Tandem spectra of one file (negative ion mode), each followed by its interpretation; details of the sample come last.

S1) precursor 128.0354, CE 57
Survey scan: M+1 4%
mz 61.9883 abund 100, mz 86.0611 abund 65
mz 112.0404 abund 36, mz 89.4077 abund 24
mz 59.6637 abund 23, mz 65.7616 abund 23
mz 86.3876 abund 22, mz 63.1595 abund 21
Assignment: Composition C5H6NO3-; not identified further. Some main peaks are unassigned, so the spectrum may be mixed. Eluted at 5.4 min.

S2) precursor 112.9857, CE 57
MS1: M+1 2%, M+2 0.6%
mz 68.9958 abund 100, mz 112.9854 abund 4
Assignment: Ion C2F3O2-, likely [M-H]- of C2HF3O2; structure open. A better scan would help confirm this. Confidence 0.90. Eluted at 5.4 min.
Assigned peaks: 68.9958 = CF3- (CO2 lost); 112.9854 = precursor
Chance of each structure for C2HF3O2 [M-H]-: 0.45 Trifluoroacetic acid, O=C(O)C(F)(F)F; 0.05 2,2-difluoro-2-hydroxyacetyl fluoride, O=C(F)C(O)(F)F; 0.03 3,3,4-trifluorodioxetane, FC1OOC1(F)F; 0.47 something else

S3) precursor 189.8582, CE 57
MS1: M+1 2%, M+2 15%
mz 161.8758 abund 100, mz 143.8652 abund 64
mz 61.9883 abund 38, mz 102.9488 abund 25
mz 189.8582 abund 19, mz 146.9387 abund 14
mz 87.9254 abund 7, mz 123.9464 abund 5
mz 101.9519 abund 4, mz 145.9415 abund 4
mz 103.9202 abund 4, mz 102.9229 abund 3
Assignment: Likely inorganic or metal-containing ion. Confidence 0.80. Eluted at 5.1 min.

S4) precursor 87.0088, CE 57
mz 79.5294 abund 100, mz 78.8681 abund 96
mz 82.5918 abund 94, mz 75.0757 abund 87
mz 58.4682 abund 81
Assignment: Best ion formula, uncertain: C3H3O3-. A better scan would help confirm this. Some main peaks are unassigned, so the spectrum may be mixed. Eluted at 5.2 min.

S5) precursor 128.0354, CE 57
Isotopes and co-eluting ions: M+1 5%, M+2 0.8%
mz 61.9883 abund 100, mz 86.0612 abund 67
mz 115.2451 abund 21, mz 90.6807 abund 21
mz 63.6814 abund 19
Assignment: Composition C5H6NO3-; not identified further. Some main peaks are unassigned, so the spectrum may be mixed. Eluted at 5.4 min.

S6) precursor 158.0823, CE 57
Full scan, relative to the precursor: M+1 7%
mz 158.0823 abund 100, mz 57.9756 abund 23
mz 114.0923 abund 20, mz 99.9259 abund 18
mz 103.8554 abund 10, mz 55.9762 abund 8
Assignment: Best ion formula, uncertain: C7H12NO3-. Eluted at 5.4 min.

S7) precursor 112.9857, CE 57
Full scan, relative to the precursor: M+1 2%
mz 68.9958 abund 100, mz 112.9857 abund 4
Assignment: [M-H]- of C2HF3O2; best candidate, uncertain: Trifluoroacetic acid, O=C(O)C(F)(F)F. A better scan would help confirm this. Confidence 0.67. Eluted at 5.2 min.
Assigned peaks: 68.9958 = CF3- (CO2 lost); 112.9857 = precursor
Chance of each structure for C2HF3O2 [M-H]-: 0.67 Trifluoroacetic acid, O=C(O)C(F)(F)F; 0.05 2,2-difluoro-2-hydroxyacetyl fluoride, O=C(F)C(O)(F)F; 0.03 3,3,4-trifluorodioxetane, FC1OOC1(F)F; 0.25 something else

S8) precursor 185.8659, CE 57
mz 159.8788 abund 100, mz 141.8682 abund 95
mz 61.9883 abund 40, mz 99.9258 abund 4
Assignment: Likely inorganic or metal-containing ion. Confidence 0.80. Eluted at 5.4 min.

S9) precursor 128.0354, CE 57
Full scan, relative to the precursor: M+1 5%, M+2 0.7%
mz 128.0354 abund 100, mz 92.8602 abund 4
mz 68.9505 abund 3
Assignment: Composition C5H6NO3-; not identified further. A better scan would help confirm this. Eluted at 5.1 min.

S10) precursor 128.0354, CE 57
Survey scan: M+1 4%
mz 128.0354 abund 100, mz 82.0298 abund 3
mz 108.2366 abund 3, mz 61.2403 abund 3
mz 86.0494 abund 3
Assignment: Composition C5H6NO3-; not identified further. A better scan would help confirm this. Eluted at 5.2 min.

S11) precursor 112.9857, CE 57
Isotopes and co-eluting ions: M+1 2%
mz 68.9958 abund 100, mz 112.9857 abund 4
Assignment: [M-H]- of C2HF3O2; best candidate, uncertain: Trifluoroacetic acid, O=C(O)C(F)(F)F. Likely class: Carboxylic acids and derivatives. A better scan would help confirm this. Confidence 0.65. Eluted at 5.3 min.
Assigned peaks: 68.9958 = CF3- (CO2 lost); 112.9857 = precursor
Chance of each structure for C2HF3O2 [M-H]-: 0.65 Trifluoroacetic acid, O=C(O)C(F)(F)F; 0.04 2,2-difluoro-2-hydroxyacetyl fluoride, O=C(F)C(O)(F)F; 0.31 something else

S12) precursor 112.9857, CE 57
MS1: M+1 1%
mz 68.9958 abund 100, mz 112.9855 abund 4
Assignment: Likely Trifluoroacetic acid, O=C(O)C(F)(F)F (C2HF3O2, [M-H]-). Likely class: Carboxylic acids and derivatives. A better scan would help confirm this. Confidence 0.76. Eluted at 5.5 min.
Assigned peaks: 68.9958 = CF3- (CO2 lost); 112.9855 = precursor
Chance of each structure for C2HF3O2 [M-H]-: 0.76 Trifluoroacetic acid, O=C(O)C(F)(F)F; 0.24 something else

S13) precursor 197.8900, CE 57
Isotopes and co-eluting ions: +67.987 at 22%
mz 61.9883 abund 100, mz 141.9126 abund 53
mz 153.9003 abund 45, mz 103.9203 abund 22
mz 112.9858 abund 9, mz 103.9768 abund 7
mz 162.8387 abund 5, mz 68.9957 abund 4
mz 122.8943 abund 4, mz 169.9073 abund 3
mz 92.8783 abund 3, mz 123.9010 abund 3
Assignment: Likely inorganic or metal-containing ion. Confidence 0.80. Eluted at 5.2 min.

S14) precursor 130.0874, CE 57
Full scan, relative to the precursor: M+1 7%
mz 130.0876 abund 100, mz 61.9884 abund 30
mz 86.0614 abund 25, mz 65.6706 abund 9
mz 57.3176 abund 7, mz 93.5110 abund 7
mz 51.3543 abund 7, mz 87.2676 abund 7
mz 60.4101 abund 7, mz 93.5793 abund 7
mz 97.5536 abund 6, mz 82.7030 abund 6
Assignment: Best ion formula, uncertain: C6H12NO2-. Eluted at 5.4 min.

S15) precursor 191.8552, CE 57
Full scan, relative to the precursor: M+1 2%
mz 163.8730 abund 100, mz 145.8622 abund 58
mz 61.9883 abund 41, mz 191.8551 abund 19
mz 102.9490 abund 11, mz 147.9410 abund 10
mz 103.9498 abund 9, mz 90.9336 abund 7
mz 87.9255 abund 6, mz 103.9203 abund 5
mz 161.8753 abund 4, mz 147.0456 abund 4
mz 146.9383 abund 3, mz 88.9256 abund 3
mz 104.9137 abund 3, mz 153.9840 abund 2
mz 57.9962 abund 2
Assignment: Likely inorganic or metal-containing ion. Confidence 0.80. Eluted at 5.2 min.

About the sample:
Source given for the study: Eggerthella lenta
Instrument: Thermo Q Exactive HF hybrid Orbitrap
Run details: time point: TP3; material: Bacterial culture supernatant; time: 44; arg group: R; strain: 2243; chromatography: HILIC; ACQUITY UPLC BEH Amide (150 x 2.1mm,1.7um)
Title: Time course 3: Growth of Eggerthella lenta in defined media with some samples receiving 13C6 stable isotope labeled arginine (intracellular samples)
